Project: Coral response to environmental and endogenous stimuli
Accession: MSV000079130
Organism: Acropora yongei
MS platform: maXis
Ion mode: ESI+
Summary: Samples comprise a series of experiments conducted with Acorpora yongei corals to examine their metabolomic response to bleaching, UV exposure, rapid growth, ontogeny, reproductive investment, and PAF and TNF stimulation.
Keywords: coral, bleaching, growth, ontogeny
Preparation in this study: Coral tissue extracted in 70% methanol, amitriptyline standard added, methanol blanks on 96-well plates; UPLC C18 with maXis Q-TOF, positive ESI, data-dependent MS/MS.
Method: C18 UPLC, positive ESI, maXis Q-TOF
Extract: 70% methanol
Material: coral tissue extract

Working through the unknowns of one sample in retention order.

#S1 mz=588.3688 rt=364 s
MZ 104.105 INT 25 <C5H14NO+>
MZ 124.998 INT 13 <C2H6O4P+>
MZ 125.022 INT 5 <C6H5O3+>
MZ 146.982 INT 9
MZ 175.146 INT 5
MZ 176.991 INT 5
MZ 184.073 INT 100 <C5H15NO4P+>
MZ 185.076 INT 6
MZ 186.075 INT 5
MZ 205.161 INT 5 <C14H21O+>
MZ 215.019 INT 5
MZ 233.107 INT 5
MZ 251.095 INT 5
MZ 254.096 INT 5
MZ 280.929 INT 6
MZ 282.913 INT 5
MZ 289.208 INT 5
MZ 293.060 INT 5
MZ 329.254 INT 5
MZ 331.264 INT 5 <C22H35O2+>
MZ 335.192 INT 5
MZ 361.935 INT 5
MZ 373.009 INT 5
MZ 385.285 INT 6 <C22H42O3P+>
MZ 401.264 INT 5 <C18H42O7P+>
MZ 402.233 INT 6
MZ 406.296 INT 5 <C24H40NO4+>
MZ 407.245 INT 6
MZ 482.283 INT 5 <C22H45NO8P+>
MZ 510.195 INT 5
MZ 526.286 INT 20 <C27H45NO7P+ (loss of C3H10O)>
MZ 527.276 INT 8
MZ 528.284 INT 7
MZ 531.249 INT 35
MZ 532.248 INT 16
MZ 585.427 INT 6
A weak lead: PC 22:3, C30H54NO8P, [M+H]+. Confidence 0.57.

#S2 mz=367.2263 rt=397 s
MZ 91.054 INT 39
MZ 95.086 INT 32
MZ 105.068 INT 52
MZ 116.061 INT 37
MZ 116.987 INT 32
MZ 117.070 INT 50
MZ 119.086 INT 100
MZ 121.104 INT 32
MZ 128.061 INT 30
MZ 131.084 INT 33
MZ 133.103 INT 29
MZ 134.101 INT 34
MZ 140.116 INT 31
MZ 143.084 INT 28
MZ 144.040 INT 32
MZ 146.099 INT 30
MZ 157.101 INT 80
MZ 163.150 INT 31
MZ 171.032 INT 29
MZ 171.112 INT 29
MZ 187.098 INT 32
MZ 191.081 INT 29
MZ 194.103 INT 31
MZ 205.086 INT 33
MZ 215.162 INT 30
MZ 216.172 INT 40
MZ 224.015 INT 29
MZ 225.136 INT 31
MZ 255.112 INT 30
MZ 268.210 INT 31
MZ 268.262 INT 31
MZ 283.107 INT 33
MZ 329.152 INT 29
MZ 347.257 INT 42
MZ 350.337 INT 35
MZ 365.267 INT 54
Ion formula probably C24H31O3+. Some main peaks are unassigned, so the spectrum may be mixed.

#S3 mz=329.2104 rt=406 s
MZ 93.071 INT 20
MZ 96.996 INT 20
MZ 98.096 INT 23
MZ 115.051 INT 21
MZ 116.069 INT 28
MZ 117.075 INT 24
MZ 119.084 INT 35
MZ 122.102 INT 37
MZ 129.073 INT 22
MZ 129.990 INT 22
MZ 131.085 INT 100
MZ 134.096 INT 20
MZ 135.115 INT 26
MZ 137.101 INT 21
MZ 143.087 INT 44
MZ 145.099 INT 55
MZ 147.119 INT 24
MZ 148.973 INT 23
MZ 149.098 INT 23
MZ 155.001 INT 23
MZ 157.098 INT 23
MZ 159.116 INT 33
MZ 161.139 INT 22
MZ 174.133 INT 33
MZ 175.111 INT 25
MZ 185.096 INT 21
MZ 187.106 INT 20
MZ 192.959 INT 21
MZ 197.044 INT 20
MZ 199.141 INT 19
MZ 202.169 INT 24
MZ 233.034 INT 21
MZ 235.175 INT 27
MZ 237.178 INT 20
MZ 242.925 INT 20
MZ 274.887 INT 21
Ion formula probably C21H29O3+. Some main peaks are unassigned, so the spectrum may be mixed.

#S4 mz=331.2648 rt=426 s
MZ 91.055 INT 26 <C7H7+>
MZ 103.057 INT 13
MZ 105.070 INT 100 <C8H9+>
MZ 106.071 INT 13
MZ 107.085 INT 32 <C8H11+>
MZ 111.081 INT 11 <C7H11O+>
MZ 116.062 INT 12
MZ 117.068 INT 61 <C9H9+>
MZ 118.069 INT 12
MZ 119.085 INT 63 <C9H11+>
MZ 120.092 INT 15
MZ 122.102 INT 11
MZ 123.082 INT 11 <C8H11O+>
MZ 128.059 INT 16
MZ 129.068 INT 12 <C10H9+>
MZ 131.084 INT 42 <C10H11+>
MZ 133.098 INT 42
MZ 135.081 INT 12 <C9H11O+>
MZ 137.132 INT 19 <C10H17+>
MZ 138.043 INT 14
MZ 141.072 INT 13 <C11H9+>
MZ 145.059 INT 14
MZ 145.096 INT 19
MZ 147.118 INT 37 <C11H15+>
MZ 157.114 INT 15
MZ 161.132 INT 15 <C12H17+>
MZ 171.120 INT 13
MZ 179.104 INT 12
MZ 185.136 INT 14
MZ 211.091 INT 12
MZ 215.048 INT 12
MZ 233.146 INT 12
MZ 243.120 INT 12
MZ 245.179 INT 13
MZ 247.173 INT 18
MZ 261.187 INT 12 <C17H25O2+ (loss of C5H10)>
Ion formula probably C22H35O2+. Confidence 0.71.

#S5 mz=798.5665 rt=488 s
MZ 90.973 INT 9
MZ 136.078 INT 14
MZ 155.085 INT 12 <C12H11+>
MZ 183.106 INT 15
MZ 184.073 INT 100 <C5H15NO4P+>
MZ 215.142 INT 15 <C15H19O+>
MZ 226.952 INT 15
MZ 262.921 INT 11
MZ 268.139 INT 9
MZ 268.211 INT 12
MZ 269.095 INT 9
MZ 272.021 INT 11
MZ 303.958 INT 9
MZ 325.240 INT 12
MZ 335.250 INT 15
MZ 378.236 INT 10
MZ 383.244 INT 19 <C21H35O6+>
MZ 389.889 INT 11
MZ 401.241 INT 11
MZ 407.287 INT 13
MZ 445.860 INT 12
MZ 483.178 INT 10
MZ 495.327 INT 16
MZ 529.345 INT 10 <C25H54O9P+>
MZ 563.383 INT 14 <C33H56O5P+>
MZ 614.423 INT 12
MZ 633.447 INT 16
MZ 634.850 INT 10
MZ 698.041 INT 12
MZ 780.555 INT 9 <C44H79NO8P+ (loss of H2O)>
MZ 781.562 INT 24
MZ 782.541 INT 9
MZ 794.506 INT 10
MZ 795.482 INT 13
MZ 796.531 INT 10
MZ 796.576 INT 14
Ion formula probably C44H81NO9P+. Confidence 0.57.

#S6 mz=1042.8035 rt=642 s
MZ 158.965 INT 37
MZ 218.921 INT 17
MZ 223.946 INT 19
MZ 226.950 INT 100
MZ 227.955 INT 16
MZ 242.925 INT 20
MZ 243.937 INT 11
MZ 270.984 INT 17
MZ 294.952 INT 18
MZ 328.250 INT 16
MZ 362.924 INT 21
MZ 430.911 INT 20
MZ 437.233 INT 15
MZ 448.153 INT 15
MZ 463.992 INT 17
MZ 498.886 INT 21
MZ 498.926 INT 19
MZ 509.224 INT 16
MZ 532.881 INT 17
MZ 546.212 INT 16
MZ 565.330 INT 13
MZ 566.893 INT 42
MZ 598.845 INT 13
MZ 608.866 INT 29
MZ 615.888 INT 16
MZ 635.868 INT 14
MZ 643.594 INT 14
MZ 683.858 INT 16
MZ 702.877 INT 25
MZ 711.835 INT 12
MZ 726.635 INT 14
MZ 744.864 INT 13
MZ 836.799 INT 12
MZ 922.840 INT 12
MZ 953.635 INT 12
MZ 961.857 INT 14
Ion formula probably C64H109NNaO8+. This ion alone may not settle the call. Some main peaks are unassigned, so the spectrum may be mixed.
